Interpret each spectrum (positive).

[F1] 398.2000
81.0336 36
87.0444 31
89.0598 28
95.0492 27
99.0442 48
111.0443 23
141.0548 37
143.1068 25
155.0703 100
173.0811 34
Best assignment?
Likely formula C16H28O10 ([M+NH4]+, ion C16H32NO10+). (p = 0.81). Eluted at 262 s.
Fragment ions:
  173.0811 C8H13O4+
  155.0703 C8H11O3+
  143.1068 C8H15O2+
  141.0548 C7H9O3+
  111.0443 C6H7O2+
  99.0442 C5H7O2+
  95.0492 C6H7O+
  89.0598 C4H9O2+
  87.0444 C4H7O2+
  81.0336 C5H5O+

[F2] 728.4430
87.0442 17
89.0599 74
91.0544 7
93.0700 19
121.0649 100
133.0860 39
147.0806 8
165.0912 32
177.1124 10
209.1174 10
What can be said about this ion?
[M+NH4]+ of C34H62O15; best candidate, uncertain: OCCOCCOCCOCCOCCOCCOCCOCCOCCOCCOCCOCCOCCOCCOc1ccccc1. Class: Phenol ethers. (p = 0.64). Eluted at 263 s.
Chance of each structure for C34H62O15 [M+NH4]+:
  OCCOCCOCCOCCOCCOCCOCCOCCOCCOCCOCCOCCOCCOCCOc1ccccc1 (64%)
  none of these (36%)
Fragment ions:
  209.1174 C12H17O3+
  177.1124 C8H17O4+
  165.0912 C10H13O2+
  147.0806 C10H11O+
  133.0860 C6H13O3+
  121.0649 C8H9O+
  93.0700 C7H9+
  91.0544 C7H7+
  89.0599 C4H9O2+
  87.0442 C4H7O2+

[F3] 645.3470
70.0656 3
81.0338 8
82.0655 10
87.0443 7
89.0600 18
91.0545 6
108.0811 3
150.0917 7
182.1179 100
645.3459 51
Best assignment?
The ion is C30H54NaO13+. Another ion of the same compound would help confirm this. Some main peaks are unassigned, so the spectrum may be mixed. Eluted at 258 s.

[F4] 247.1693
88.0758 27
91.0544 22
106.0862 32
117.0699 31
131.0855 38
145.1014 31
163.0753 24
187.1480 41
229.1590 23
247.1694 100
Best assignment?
Mass differences fit H2O to 229.1590, C2H4O2 to 187.1480. Small ions: 145.1014 C11H13+, 131.0855 C10H11+, 117.0699 C9H9+, 91.0544 C7H7+. Formula: undetermined. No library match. Eluted at 259 s.

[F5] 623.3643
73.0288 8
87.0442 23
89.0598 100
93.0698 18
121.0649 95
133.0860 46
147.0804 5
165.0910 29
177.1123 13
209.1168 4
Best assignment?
[M+H]+ of C30H54O13, probably OCCOCCOCCOCCOCCOCCOCCOCCOCCOCCOCCOCCOc1ccccc1. Class: Phenol ethers. (p = 0.71). Eluted at 259 s.
Chance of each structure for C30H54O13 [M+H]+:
  OCCOCCOCCOCCOCCOCCOCCOCCOCCOCCOCCOCCOc1ccccc1 (71%)
  none of these (29%)
Fragment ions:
  209.1168 C12H17O3+ (piece *CCOCCOCCOc1ccccc1)
  177.1123 C8H17O4+ (piece *CCOCCOCCOCCO)
  165.0910 C10H13O2+ (piece *CCOCCOc1ccccc1)
  147.0804 C10H11O+
  133.0860 C6H13O3+ (piece *CCOCCOCCO)
  121.0649 C8H9O+ (piece *CCOc1ccccc1)
  93.0698 C7H9+
  89.0598 C4H9O2+ (piece *CCOCCO)
  87.0442 C4H7O2+
  73.0288 C3H5O2+

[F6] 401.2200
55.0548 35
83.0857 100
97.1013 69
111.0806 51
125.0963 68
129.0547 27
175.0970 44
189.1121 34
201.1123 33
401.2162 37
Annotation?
Small ions: 129.0547 C6H9O3+, 125.0963 C8H13O+, 111.0806 C7H11O+, 97.1013 C7H13+, 83.0857 C6H11+, 55.0548 C4H7+. Formula: undetermined. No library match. Eluted at 261 s.

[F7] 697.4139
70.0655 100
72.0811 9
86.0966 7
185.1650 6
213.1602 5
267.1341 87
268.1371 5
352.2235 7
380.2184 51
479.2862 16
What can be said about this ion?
Small ions: 86.0966 C5H12N+, 72.0811 C4H10N+, 70.0655 C4H8N+. Formula: undetermined. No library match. Eluted at 258 s.

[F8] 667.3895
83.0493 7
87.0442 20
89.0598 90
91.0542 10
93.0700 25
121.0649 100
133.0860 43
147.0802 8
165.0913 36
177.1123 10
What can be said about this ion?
[M+H]+ of C32H58O14, probably OCCOCCOCCOCCOCCOCCOCCOCCOCCOCCOCCOCCOCCOc1ccccc1. Class: Phenol ethers. (p = 0.70). Eluted at 260 s.
Chance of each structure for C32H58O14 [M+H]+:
  OCCOCCOCCOCCOCCOCCOCCOCCOCCOCCOCCOCCOCCOc1ccccc1 (70%)
  none of these (30%)
Fragment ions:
  177.1123 C8H17O4+ (piece *CCOCCOCCOCCO)
  165.0913 C10H13O2+ (piece *CCOCCOc1ccccc1)
  147.0802 C10H11O+
  133.0860 C6H13O3+ (piece *CCOCCOCCO)
  121.0649 C8H9O+ (piece *CCOc1ccccc1)
  93.0700 C7H9+
  91.0542 C7H7+
  89.0598 C4H9O2+ (piece *CCOCCO)
  87.0442 C4H7O2+
  83.0493 C5H7O+

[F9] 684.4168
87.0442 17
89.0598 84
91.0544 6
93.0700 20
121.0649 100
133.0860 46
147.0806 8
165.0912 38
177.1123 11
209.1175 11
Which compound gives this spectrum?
[M+NH4]+ of C32H58O14; best candidate, uncertain: OCCOCCOCCOCCOCCOCCOCCOCCOCCOCCOCCOCCOCCOc1ccccc1. Class: Phenol ethers. (p = 0.61). Eluted at 261 s.
Chance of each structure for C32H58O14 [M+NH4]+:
  OCCOCCOCCOCCOCCOCCOCCOCCOCCOCCOCCOCCOCCOc1ccccc1 (61%)
  none of these (39%)
Fragment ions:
  209.1175 C12H17O3+
  177.1123 C8H17O4+
  165.0912 C10H13O2+
  147.0806 C10H11O+
  133.0860 C6H13O3+
  121.0649 C8H9O+
  93.0700 C7H9+
  91.0544 C7H7+
  89.0598 C4H9O2+
  87.0442 C4H7O2+

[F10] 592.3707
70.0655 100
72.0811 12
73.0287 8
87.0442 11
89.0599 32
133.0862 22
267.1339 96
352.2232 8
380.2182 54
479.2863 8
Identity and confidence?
Small ions: 133.0862 C6H13O3+, 89.0599 C4H9O2+, 87.0442 C4H7O2+, 73.0287 C3H5O2+, 72.0811 C4H10N+, 70.0655 C4H8N+. Formula: undetermined. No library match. Eluted at 258 s.

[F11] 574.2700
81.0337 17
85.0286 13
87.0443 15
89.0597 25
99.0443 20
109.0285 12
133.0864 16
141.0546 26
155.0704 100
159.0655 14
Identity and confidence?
Likely formula C23H40O15 ([M+NH4]+, ion C23H44NO15+). (p = 0.79). Eluted at 262 s.
Fragment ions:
  159.0655 C7H11O4+
  155.0704 C8H11O3+
  141.0546 C7H9O3+
  133.0864 C6H13O3+
  109.0285 C6H5O2+
  99.0443 C5H7O2+
  89.0597 C4H9O2+
  87.0443 C4H7O2+
  85.0286 C4H5O2+
  81.0337 C5H5O+

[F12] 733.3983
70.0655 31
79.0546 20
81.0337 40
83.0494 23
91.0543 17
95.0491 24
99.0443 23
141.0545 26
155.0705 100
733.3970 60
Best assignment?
Small ions: 155.0705 C8H11O3+, 99.0443 C5H7O2+, 95.0491 C6H7O+, 91.0543 C7H7+, 83.0494 C5H7O+, 81.0337 C5H5O+, 79.0546 C6H7+, 70.0655 C4H8N+. Formula: undetermined. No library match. Eluted at 263 s.

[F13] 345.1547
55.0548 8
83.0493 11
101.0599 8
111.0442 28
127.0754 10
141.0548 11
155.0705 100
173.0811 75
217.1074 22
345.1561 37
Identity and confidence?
Tentative composition C16H25O8+. (p = 0.67). Eluted at 258 s.
Fragment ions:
  345.1561 precursor
  217.1074 C10H17O5+
  173.0811 C8H13O4+
  155.0705 C8H11O3+
  141.0548 C7H9O3+
  127.0754 C7H11O2+
  111.0442 C6H7O2+
  101.0599 C5H9O2+
  83.0493 C5H7O+
  55.0548 C4H7+

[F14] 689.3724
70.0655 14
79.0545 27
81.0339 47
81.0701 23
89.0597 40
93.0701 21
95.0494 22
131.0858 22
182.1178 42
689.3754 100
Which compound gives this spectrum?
Small ions: 131.0858 C10H11+, 95.0494 C6H7O+, 93.0701 C7H9+, 89.0597 C4H9O2+, 81.0701 C6H9+, 81.0339 C5H5O+, 79.0545 C6H7+, 70.0655 C4H8N+. Formula: undetermined. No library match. Eluted at 261 s.

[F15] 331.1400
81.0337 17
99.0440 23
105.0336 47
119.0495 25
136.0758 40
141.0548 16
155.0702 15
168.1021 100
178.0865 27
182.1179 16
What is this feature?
Tentative composition C16H19N4O4+. (p = 0.53). Eluted at 259 s.
Fragment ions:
  182.1179 C10H16NO2+
  178.0865 C10H12NO2+
  168.1021 C9H14NO2+
  155.0702 C8H11O3+
  141.0548 C7H9O3+
  136.0758 C8H10NO+
  119.0495 C8H7O+
  105.0336 C7H5O+
  99.0440 C5H7O2+
  81.0337 C5H5O+

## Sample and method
Sample origin: Homo sapiens
Instrument: Q Exactive
Material: saliva
Time: waking
Extract: 80% methanol
Data set: SEED - Saliva Dataset
MassIVE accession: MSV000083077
